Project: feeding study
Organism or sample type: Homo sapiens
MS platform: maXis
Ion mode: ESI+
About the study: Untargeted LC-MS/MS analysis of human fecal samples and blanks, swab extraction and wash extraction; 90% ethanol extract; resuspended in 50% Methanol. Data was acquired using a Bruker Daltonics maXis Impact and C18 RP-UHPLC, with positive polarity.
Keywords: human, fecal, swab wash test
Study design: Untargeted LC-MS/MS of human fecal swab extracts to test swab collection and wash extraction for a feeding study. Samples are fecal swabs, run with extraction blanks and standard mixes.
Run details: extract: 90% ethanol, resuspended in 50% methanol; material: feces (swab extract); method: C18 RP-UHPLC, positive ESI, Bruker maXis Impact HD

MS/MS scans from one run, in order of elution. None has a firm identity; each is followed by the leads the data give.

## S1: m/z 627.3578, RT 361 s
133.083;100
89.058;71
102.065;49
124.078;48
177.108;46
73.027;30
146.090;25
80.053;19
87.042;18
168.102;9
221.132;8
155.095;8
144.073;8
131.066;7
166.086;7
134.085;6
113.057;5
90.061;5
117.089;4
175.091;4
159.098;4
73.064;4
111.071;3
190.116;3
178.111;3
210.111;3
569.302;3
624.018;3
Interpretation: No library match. Formula: undetermined. Low-mass fragments fit 124.078 C7H10NO+, 73.027 C3H5O2+.

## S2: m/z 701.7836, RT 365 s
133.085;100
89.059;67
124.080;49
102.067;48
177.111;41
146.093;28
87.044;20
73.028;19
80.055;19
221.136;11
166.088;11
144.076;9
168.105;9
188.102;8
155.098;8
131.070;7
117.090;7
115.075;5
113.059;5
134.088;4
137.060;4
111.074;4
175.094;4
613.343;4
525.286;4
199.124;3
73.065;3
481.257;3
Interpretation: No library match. Formula: undetermined. Low-mass fragments fit 89.059 C4H9O2+, 87.044 C4H7O2+, 73.028 C3H5O2+.

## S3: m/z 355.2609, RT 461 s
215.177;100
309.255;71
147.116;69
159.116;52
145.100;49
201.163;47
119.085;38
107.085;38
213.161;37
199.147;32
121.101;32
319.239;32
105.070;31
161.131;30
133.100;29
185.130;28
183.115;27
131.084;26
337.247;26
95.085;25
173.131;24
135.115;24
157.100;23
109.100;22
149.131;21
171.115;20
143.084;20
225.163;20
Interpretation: Composition C24H35O2+; not identified further. Class: Steroids and steroid derivatives.
Annotated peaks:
- 95.085 = C7H11+
- 105.070 = C8H9+
- 107.085 = C8H11+
- 109.100 = C8H13+
- 119.085 = C9H11+
- 121.101 = C9H13+
- 131.084 = C10H11+
- 133.100 = C10H13+
- 143.084 = C11H11+
- 147.116 = C11H15+
- 149.131 = C11H17+
- 157.100 = C12H13+
- 159.116 = C12H15+
- 161.131 = C12H17+
- 173.131 = C13H17+
- 199.147 = C15H19+
- 201.163 = C15H21+
- 225.163 = C17H21+
- 319.239 = C24H31+ loss of 2 H2O

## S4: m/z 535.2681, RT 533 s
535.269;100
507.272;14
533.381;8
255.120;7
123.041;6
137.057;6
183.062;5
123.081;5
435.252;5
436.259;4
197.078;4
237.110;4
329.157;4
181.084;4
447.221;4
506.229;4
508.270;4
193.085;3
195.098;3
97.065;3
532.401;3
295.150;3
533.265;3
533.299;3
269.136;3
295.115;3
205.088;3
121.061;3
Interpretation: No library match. Formula: undetermined. Neutral losses: CO to 507.272.

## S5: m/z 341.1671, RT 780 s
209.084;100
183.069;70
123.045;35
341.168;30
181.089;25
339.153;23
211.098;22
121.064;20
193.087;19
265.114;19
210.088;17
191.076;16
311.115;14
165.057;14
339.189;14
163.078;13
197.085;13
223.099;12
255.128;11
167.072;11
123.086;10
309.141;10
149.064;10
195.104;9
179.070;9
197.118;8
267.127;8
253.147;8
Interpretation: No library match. Formula: undetermined. Neutral losses: CH4O to 309.141.

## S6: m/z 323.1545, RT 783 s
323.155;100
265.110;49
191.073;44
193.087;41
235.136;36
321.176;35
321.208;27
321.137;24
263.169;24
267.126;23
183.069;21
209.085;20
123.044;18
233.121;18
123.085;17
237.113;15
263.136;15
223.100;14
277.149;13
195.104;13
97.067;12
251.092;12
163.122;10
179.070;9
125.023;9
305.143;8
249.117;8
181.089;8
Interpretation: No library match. Formula: undetermined. Neutral losses: H2O to 305.143, CH2O2 to 277.149, C2H4O2 to 263.136.

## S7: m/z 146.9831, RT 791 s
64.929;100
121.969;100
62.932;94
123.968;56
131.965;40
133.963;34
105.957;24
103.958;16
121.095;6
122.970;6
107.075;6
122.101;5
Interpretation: Likely inorganic or metal-containing ion.
